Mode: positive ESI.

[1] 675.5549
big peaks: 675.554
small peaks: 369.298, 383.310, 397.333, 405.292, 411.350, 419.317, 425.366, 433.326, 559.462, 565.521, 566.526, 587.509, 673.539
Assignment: Ion formula C40H76NaO6+; adduct and structure open. A better scan would help confirm this. tR 723 s.

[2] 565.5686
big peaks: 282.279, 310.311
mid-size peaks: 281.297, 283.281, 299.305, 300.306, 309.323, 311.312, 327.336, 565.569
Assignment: Ion formula probably C36H73N2O2+. This spectrum alone may not be enough to confirm it. tR 784 s.

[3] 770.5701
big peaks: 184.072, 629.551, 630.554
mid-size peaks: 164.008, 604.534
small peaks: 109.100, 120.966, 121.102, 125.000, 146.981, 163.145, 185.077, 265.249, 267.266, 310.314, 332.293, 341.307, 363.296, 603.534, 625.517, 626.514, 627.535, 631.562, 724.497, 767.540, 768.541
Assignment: Ion formula C43H81NO8P+; adduct and structure open. Class: Glycerophospholipids. Confidence 0.99. tR 599 s.
Annotated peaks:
  631.562 C41H75O4+ (C2H6NO4P lost)
  627.535 C41H71O4+ (C2H10NO4P lost)
  626.514 C40H68NO4+ (C3H13O4P lost)
  603.534 C39H71O4+ (C4H10NO4P lost)

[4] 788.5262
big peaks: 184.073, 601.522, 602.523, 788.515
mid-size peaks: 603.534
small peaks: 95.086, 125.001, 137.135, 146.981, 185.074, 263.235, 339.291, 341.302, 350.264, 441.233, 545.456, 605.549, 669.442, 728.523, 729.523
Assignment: Likely the lipid PS 36:3 (C42H76NO10P, [M+H]+). What was isolated is the M+2 isotope of that ion. Confidence 0.74. tR 522 s.

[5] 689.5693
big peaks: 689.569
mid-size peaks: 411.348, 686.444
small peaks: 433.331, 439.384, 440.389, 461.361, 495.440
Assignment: Ion formula C41H78NaO6+; adduct and structure open. tR 773 s.

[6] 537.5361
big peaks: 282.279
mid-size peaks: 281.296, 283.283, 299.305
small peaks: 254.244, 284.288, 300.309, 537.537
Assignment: Tentatively N-[2-(hexadecanoylamino)ethyl]hexadecanamide, CCCCCCCCCCCCCCCC(=O)NCCNC(=O)CCCCCCCCCCCCCCC or a related isomer (C34H68N2O2, [M+H]+). Class: Fatty Acyls. Confidence 0.68. tR 715 s.
Annotated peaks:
  537.537 C34H69N2O2+ precursor
  299.305 C18H39N2O+
  282.279 C18H36NO+
Possible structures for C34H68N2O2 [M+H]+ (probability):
  N-[2-(hexadecanoylamino)ethyl]hexadecanamide, CCCCCCCCCCCCCCCC(=O)NCCNC(=O)CCCCCCCCCCCCCCC: 0.68
  something else: 0.32

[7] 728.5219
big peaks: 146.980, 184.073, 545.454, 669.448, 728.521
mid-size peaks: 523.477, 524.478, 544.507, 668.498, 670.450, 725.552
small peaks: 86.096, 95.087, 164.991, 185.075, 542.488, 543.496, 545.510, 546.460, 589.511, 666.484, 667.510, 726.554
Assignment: Ion formula probably C38H76NNaO8P+. Class: Glycerophospholipids. Confidence 0.75. tR 526 s.
Annotated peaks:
  728.521 C38H76NNaO8P+ precursor
  543.496 C33H67O5+ (C5H9NNaO3P lost)
  542.488 C34H65NNaO2+ (C4H11O6P lost)
  164.991 C2H7NaO5P+
  86.096 C5H12N+

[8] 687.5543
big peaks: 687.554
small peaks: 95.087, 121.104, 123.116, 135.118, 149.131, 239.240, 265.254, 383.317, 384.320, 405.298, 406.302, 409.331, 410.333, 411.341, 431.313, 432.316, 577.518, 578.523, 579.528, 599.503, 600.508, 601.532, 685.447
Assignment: Ion formula C41H76NaO6+; adduct and structure open. Class: Glycerolipids. Confidence 1.00. tR 684 s.
Annotated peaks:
  687.554 C41H76NaO6+ precursor
  599.503 C39H67O4+ (C2H9NaO2 lost)
  577.518 C37H69O4+ (C4H7NaO2 lost)
  431.313 C25H44NaO4+
  409.331 C25H45O4+
  405.298 C25H41O4+
  149.131 C11H17+
  123.116 C9H15+

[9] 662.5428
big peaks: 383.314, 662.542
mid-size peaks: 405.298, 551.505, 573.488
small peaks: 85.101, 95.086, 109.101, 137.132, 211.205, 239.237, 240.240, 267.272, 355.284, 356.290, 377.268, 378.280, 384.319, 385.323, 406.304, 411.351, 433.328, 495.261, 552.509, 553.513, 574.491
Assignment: Small ions: 95.086 C7H11+, 85.101 C6H13+. Formula: undetermined. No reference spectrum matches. tR 678 s.

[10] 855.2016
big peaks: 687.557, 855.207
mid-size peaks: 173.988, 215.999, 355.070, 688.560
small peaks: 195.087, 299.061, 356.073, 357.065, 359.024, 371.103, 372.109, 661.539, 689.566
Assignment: Likely siloxane background ion. A better scan would help confirm this. Confidence 0.92. tR 653 s.

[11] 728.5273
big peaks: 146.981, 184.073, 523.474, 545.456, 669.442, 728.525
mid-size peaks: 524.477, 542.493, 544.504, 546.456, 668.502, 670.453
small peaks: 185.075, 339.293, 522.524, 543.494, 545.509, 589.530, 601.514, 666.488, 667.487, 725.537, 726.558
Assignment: Likely formula C40H74NO8P ([M+H]+, ion C40H75NO8P+). Class: Glycerophospholipids. Confidence 0.86. tR 523 s.
Annotated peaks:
  728.525 C40H75NO8P+ precursor
  670.453 C37H67O8P+•
  668.502 C38H71NO6P+ (C2H4O2 lost)
  545.456 C35H61O4+ (C5H14NO4P lost)
  542.493 C36H64NO2+ (C4H11O6P lost)
  523.474 C36H61NO+•
  522.524 C34H68NO2+

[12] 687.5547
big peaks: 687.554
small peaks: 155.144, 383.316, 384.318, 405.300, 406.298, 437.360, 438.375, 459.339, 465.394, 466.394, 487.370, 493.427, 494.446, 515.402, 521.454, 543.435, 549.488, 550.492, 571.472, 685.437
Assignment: Ion formula C41H76NaO6+; adduct and structure open. A better scan would help confirm this. tR 658 s.

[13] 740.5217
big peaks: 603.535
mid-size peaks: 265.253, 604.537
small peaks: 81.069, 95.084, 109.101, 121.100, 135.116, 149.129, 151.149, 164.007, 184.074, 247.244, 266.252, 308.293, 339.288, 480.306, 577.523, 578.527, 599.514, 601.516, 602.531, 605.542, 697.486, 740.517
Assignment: Ion formula probably C41H75NO8P+. A better scan would help confirm this. Confidence 0.79. tR 509 s.
Annotated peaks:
  740.517 C41H75NO8P+ precursor
  603.535 C39H71O4+ (C2H4NO4P lost)
  339.288 C21H39O3+
  308.293 C20H38NO+
  265.253 C18H33O+
  135.116 C10H15+

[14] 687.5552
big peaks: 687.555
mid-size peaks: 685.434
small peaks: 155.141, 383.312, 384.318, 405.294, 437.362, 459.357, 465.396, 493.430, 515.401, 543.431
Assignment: Ion formula probably C41H76NaO6+. A better scan would help confirm this. tR 650 s.

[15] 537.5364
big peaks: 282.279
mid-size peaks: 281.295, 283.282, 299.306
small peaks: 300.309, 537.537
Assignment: Tentatively N-[2-(hexadecanoylamino)ethyl]hexadecanamide, CCCCCCCCCCCCCCCC(=O)NCCNC(=O)CCCCCCCCCCCCCCC or a related isomer (C34H68N2O2, [M+H]+). Class: Fatty Acyls. Confidence 0.68. tR 652 s.
Annotated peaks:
  537.537 C34H69N2O2+ precursor
  299.306 C18H39N2O+
  282.279 C18H36NO+
Possible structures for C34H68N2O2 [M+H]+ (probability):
  N-[2-(hexadecanoylamino)ethyl]hexadecanamide, CCCCCCCCCCCCCCCC(=O)NCCNC(=O)CCCCCCCCCCCCCCC: 0.68
  something else: 0.32

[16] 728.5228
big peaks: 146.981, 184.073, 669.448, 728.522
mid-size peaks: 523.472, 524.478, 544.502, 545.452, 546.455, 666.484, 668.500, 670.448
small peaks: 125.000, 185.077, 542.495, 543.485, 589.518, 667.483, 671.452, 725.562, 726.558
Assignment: Ion formula probably C38H76NNaO8P+. Class: Glycerophospholipids. Confidence 0.75. tR 525 s.
Annotated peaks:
  728.522 C38H76NNaO8P+ precursor
  668.500 C38H71NO6P+ (H5NaO2 lost)
  544.502 C34H67NNaO2+ (C4H9O6P lost)
  523.472 C33H63O4+
  146.981 C2H5NaO4P+

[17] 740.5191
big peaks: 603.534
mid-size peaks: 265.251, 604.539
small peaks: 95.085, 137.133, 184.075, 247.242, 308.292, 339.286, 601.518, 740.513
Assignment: Likely the lipid PE 34:1 (C39H76NO8P, [M+Na]+). This ion alone may not settle the call. Confidence 0.85. tR 465 s.
Annotated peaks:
  740.513 C39H76NNaO8P+ precursor
  339.286 C19H40NaO3+
  265.251 C18H33O+

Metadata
MS platform: maXis
Run type: blank
Method: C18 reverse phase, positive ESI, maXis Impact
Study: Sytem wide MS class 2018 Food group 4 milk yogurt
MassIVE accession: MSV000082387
